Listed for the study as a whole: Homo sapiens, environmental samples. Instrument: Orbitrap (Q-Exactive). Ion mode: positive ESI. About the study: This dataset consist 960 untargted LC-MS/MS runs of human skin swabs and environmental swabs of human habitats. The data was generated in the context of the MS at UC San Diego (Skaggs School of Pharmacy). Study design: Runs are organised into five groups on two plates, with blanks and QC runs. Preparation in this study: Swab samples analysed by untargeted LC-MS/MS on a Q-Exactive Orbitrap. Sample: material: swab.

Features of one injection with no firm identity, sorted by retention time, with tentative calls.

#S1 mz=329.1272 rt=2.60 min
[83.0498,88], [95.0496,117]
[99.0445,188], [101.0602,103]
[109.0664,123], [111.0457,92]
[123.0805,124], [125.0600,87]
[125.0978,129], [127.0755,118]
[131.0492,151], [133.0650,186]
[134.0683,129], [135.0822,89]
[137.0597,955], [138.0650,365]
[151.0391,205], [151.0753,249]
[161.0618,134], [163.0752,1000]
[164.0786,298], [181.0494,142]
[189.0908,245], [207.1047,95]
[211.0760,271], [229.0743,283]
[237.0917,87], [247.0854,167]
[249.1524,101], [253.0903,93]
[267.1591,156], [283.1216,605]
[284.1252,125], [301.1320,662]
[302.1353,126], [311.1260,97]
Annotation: Losses from the precursor: CO to 301.1320, CH2O2 to 283.1216. By mass alone: 127.0755 C7H11O2+, 125.0600 C7H9O2+, 101.0602 C5H9O2+, 99.0445 C5H7O2+, 95.0496 C6H7O+, 83.0498 C5H7O+. Ranked ion formulas (unconfirmed): C13H21N4O4S+ (score 0.10, explains 72%). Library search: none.

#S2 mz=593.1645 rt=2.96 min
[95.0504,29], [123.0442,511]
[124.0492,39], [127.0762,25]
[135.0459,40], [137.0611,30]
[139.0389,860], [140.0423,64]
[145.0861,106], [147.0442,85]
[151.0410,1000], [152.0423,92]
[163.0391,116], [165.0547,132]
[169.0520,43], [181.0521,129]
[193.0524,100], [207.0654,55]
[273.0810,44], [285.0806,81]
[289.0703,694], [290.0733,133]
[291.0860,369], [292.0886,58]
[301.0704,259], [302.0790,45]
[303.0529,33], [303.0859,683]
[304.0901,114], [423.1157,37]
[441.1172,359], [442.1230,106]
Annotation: C31H29O12+; most likely C31H28O12 as [M+H]+. No structure assigned. Class: Flavonoids. (p = 0.98).
Assigned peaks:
  m/z 441.1172 C23H21O9+
  m/z 303.0859 C16H15O6+
  m/z 301.0704 C16H13O6+
  m/z 291.0860 C15H15O6+
  m/z 289.0703 C15H13O6+
  m/z 273.0810 C8H17O10+
  m/z 207.0654 C11H11O4+
  m/z 165.0547 C9H9O3+
  m/z 163.0391 C9H7O3+
  m/z 147.0442 C9H7O2+
  m/z 145.0861 C7H13O3+
  m/z 139.0389 C7H7O3+
  m/z 123.0442 C7H7O2+
Structure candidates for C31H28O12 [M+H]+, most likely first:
  8,8'-Methylenebiscatechin, Oc1ccc(C2Oc3c(Cc4c(O)cc(O)c5c4OC(c4ccc(O)c(O)c4)C(O)C5)c(O)cc(O)c3CC2O)cc1O: 10%
  Oc1ccc(C2Oc3cc(O)c(Cc4c(O)cc(O)c5c4OC(c4ccc(O)c(O)c4)C(O)C5)c(O)c3CC2O)cc1O: 9%
  Oc1ccc(C2Oc3cc(O)c(Cc4c(O)cc5c(c4O)CC(O)C(c4ccc(O)c(O)c4)O5)c(O)c3CC2O)cc1O: 8%
  not listed: 73%

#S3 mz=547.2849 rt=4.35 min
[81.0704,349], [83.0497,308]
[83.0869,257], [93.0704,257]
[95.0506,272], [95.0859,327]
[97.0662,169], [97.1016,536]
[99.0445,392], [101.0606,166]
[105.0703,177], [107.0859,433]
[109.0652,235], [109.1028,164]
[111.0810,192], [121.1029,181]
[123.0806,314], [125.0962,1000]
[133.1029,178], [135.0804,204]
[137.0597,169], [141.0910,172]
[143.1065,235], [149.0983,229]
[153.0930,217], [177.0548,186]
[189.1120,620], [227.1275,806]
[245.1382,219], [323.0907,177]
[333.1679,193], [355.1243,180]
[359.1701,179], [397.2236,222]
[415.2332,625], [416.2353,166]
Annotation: By mass alone: 143.1065 C8H15O2+, 141.0910 C8H13O2+, 111.0810 C7H11O+, 109.0652 C7H9O+, 107.0859 C8H11+, 105.0703 C8H9+, 99.0445 C5H7O2+, 97.1016 C7H13+, 95.0859 C7H11+, 93.0704 C7H9+, 83.0497 C5H7O+, 81.0704 C6H9+. Ranked ion formulas (unconfirmed): C25H43N2O11+ (score 0.15, explains 84%). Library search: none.

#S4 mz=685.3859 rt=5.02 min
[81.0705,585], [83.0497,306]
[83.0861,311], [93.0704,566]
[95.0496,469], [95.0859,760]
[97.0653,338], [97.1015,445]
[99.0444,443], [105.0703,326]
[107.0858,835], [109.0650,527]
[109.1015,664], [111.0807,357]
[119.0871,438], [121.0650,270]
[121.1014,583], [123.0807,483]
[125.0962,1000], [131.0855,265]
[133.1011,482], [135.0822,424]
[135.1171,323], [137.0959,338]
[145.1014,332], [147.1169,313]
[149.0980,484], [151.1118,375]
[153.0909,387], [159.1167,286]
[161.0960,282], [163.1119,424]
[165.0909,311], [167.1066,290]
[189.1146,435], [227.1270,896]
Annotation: By mass alone: 163.1119 C11H15O+, 159.1167 C12H15+, 151.1118 C10H15O+, 147.1169 C11H15+, 145.1014 C11H13+, 137.0959 C9H13O+, 135.1171 C10H15+, 133.1011 C10H13+, 131.0855 C10H11+, 121.0650 C8H9O+, 111.0807 C7H11O+, 109.1015 C8H13+, 109.0650 C7H9O+, 107.0858 C8H11+, 105.0703 C8H9+, 99.0444 C5H7O2+, 97.1015 C7H13+, 97.0653 C6H9O+, 95.0859 C7H11+, 95.0496 C6H7O+, 93.0704 C7H9+, 83.0861 C6H11+, 83.0497 C5H7O+, 81.0705 C6H9+. Formula: undetermined. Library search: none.

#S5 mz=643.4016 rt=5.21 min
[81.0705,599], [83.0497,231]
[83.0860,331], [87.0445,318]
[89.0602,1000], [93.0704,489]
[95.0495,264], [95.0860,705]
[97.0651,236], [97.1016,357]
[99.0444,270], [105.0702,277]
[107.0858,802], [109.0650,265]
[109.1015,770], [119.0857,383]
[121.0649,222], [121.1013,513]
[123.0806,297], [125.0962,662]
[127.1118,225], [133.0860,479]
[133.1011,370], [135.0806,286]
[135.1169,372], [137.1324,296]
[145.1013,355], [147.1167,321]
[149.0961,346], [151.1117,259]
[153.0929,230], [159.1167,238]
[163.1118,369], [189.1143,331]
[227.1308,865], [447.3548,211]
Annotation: By mass alone: 163.1118 C11H15O+, 159.1167 C12H15+, 151.1117 C10H15O+, 149.0961 C10H13O+, 147.1167 C11H15+, 145.1013 C11H13+, 137.1324 C10H17+, 135.1169 C10H15+, 133.1011 C10H13+, 133.0860 C6H13O3+, 127.1118 C8H15O+, 121.0649 C8H9O+, 119.0857 C9H11+, 109.1015 C8H13+, 109.0650 C7H9O+, 107.0858 C8H11+, 105.0702 C8H9+, 99.0444 C5H7O2+, 97.1016 C7H13+, 97.0651 C6H9O+, 95.0860 C7H11+, 95.0495 C6H7O+, 93.0704 C7H9+, 89.0602 C4H9O2+, 87.0445 C4H7O2+, 83.0860 C6H11+, 83.0497 C5H7O+, 81.0705 C6H9+. Formula: undetermined. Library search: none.

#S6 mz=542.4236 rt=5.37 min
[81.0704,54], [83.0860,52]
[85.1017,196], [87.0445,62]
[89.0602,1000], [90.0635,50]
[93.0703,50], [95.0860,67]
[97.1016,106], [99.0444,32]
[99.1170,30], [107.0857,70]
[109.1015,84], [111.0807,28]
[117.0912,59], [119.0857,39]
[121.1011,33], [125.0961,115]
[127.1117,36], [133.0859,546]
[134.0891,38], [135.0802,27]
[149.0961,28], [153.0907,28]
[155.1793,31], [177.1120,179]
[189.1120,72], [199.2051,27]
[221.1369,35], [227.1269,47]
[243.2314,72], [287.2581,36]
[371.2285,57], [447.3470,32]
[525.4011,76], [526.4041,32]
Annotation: [M+NH4]+ of C27H56O9; a weak lead is CCCCCCCCCCCOCCOCCOCCOCCOCCOCCOCCOCCO or something close to it. Class: Organooxygen compounds. (p = 0.50).
Assigned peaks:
  m/z 525.4011 C27H57O9+ (NH3 lost)
  m/z 371.2285 C16H35O9+
  m/z 243.2314 C15H31O2+
  m/z 189.1120 C9H17O4+
  m/z 177.1120 C8H17O4+
  m/z 133.0859 C6H13O3+
  m/z 117.0912 C6H13O2+
  m/z 109.1015 C8H13+
  m/z 107.0857 C8H11+
  m/z 97.1016 C7H13+
  m/z 95.0860 C7H11+
  m/z 93.0703 C7H9+
  m/z 89.0602 C4H9O2+
  m/z 87.0445 C4H7O2+
  m/z 85.1017 C6H13+
  m/z 83.0860 C6H11+
  m/z 81.0704 C6H9+
Structure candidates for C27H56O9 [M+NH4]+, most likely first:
  CCCCCCCCCCCOCCOCCOCCOCCOCCOCCOCCOCCO: 50%
  not listed: 50%

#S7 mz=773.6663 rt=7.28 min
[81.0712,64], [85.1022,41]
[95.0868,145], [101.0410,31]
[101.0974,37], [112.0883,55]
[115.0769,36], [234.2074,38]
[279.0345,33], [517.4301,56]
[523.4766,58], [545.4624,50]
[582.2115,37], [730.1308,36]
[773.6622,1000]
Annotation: Ion formula probably C49H89O6+. This scan alone may not settle the call.
